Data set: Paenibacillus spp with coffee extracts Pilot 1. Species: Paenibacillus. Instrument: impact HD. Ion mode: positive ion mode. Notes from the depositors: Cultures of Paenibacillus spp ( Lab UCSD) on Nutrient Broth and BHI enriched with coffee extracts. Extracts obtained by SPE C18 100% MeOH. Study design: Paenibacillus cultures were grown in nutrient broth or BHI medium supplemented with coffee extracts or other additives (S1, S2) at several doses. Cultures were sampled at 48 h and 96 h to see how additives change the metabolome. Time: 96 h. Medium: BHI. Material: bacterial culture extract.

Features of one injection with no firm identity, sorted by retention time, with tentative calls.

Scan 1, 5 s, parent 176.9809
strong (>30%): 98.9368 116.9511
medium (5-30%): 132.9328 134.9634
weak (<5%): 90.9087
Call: Reads as inorganic or metal-containing ion. Confidence 0.80.

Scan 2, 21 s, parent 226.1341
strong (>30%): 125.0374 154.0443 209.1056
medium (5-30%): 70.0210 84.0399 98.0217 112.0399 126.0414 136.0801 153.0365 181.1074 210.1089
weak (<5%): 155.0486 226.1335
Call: Best ion formula, uncertain: C14H16N3+. This scan alone may not settle the call.

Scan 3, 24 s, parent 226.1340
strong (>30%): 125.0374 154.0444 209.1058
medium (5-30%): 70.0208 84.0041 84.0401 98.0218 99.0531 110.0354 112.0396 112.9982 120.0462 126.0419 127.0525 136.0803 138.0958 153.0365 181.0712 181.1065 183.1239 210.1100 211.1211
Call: Best ion formula, uncertain: C14H16N3+. This scan alone may not settle the call. Much of the strong signal is not assigned to this ion.

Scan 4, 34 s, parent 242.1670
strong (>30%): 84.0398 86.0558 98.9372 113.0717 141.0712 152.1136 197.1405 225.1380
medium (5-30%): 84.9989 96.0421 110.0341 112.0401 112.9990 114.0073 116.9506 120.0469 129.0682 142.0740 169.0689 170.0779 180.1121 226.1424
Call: Not annotated.

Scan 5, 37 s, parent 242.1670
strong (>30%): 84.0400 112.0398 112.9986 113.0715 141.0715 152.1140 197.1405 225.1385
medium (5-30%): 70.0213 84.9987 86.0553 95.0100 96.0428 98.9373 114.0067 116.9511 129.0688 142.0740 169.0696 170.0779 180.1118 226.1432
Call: Not annotated.

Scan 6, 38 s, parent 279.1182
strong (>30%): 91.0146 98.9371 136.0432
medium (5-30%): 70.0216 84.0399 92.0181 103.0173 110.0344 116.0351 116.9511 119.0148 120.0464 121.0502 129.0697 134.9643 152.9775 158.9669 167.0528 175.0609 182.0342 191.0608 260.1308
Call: Fragments with one fitting formula: 129.0697 C10H9+, 110.0344 C4H4N3O+.

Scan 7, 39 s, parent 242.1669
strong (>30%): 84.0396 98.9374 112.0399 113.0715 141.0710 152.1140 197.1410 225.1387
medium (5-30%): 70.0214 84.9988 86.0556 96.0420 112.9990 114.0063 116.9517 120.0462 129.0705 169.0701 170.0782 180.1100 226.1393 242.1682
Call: Neutral losses: NH3 to 225.1387. Fragments with one fitting formula: 129.0705 C10H9+.

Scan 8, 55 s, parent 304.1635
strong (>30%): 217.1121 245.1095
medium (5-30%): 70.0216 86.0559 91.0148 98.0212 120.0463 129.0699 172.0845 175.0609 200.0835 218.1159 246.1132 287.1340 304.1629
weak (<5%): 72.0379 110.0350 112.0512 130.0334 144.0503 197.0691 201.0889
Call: Likely magnesium adduct ion: MgC14H29O3Cl+. This scan alone may not settle the call. Confidence 0.78.

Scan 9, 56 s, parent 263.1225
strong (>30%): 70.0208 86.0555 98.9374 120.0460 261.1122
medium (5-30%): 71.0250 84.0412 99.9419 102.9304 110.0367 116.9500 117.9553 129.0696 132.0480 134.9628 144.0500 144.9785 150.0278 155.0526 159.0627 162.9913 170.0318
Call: Fragments with one fitting formula: 129.0696 C10H9+.

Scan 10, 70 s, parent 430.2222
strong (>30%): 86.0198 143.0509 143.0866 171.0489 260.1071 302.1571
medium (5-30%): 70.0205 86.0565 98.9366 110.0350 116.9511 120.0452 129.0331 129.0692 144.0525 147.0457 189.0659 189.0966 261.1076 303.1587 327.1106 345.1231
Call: Fragments with one fitting formula: 129.0692 C10H9+.

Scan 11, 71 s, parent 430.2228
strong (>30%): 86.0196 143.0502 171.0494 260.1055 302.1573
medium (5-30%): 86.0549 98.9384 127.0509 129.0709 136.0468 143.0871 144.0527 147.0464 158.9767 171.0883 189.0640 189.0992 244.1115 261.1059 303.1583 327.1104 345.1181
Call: Not annotated.

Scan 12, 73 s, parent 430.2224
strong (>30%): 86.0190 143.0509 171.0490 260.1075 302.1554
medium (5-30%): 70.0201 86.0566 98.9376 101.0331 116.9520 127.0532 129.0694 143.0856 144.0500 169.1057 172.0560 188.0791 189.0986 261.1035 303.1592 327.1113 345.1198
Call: Fragments with one fitting formula: 143.0856 C11H11+, 129.0694 C10H9+.

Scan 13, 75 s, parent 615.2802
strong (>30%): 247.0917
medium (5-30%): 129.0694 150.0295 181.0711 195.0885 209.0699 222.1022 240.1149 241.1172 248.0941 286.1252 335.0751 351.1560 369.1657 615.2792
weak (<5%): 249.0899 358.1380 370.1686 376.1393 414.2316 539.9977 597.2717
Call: Fragments with one fitting formula: 150.0295 C6H4N3O2+, 129.0694 C10H9+.

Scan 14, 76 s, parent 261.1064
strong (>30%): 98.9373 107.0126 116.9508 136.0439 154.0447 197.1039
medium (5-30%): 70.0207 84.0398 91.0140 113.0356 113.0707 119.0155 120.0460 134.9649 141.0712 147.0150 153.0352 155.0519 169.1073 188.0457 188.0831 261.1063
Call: Fragments with one fitting formula: 113.0707 C5H9N2O+.

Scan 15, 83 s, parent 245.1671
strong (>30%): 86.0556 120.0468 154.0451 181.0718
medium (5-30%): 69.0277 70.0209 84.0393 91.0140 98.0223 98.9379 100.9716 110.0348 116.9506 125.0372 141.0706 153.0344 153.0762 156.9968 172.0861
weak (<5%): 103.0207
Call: Fragments with one fitting formula: 141.0706 C11H9+.

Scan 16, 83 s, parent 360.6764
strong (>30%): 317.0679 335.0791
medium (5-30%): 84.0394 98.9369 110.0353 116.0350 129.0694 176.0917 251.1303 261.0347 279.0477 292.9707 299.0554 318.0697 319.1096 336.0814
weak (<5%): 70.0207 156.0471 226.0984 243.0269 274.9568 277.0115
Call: Fragments with one fitting formula: 129.0694 C10H9+, 116.0350 C4H6NO3+.

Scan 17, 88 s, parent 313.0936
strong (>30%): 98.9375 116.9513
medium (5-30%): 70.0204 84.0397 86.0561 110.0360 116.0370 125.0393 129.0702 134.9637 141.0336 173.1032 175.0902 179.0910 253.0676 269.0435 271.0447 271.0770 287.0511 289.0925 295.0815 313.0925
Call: Fragments with one fitting formula: 173.1032 C6H13N4O2+, 129.0702 C10H9+.

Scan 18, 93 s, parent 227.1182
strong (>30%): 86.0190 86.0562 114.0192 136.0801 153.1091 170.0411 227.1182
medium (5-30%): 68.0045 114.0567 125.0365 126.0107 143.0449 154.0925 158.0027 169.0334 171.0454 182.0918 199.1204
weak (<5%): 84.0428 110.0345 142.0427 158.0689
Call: No annotation.

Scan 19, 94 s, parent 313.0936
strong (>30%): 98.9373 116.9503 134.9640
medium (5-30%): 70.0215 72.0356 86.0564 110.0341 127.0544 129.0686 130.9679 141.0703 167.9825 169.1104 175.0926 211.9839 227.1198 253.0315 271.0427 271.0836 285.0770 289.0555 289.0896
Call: Fragments with one fitting formula: 141.0703 C11H9+, 127.0544 C10H7+, 110.0341 C4H4N3O+.

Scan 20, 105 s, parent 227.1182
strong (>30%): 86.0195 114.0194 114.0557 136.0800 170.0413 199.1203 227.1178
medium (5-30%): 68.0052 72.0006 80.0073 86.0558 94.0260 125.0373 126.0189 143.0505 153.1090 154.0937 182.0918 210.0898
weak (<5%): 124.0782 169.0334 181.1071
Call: No confident match or formula.

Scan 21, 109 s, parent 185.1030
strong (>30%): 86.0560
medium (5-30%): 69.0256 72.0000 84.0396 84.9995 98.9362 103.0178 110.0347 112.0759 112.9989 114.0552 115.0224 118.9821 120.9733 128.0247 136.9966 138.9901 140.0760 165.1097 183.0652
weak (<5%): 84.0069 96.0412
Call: Fragments with one fitting formula: 114.0552 C5H8NO2+, 112.0759 C6H10NO+, 110.0347 C4H4N3O+.

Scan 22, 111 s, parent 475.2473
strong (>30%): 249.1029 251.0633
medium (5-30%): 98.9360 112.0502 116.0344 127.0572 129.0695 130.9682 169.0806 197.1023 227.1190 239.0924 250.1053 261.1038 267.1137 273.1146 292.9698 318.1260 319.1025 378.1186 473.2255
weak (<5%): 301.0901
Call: Fragments with one fitting formula: 129.0695 C10H9+, 116.0344 C4H6NO3+, 112.0502 C4H6N3O+.
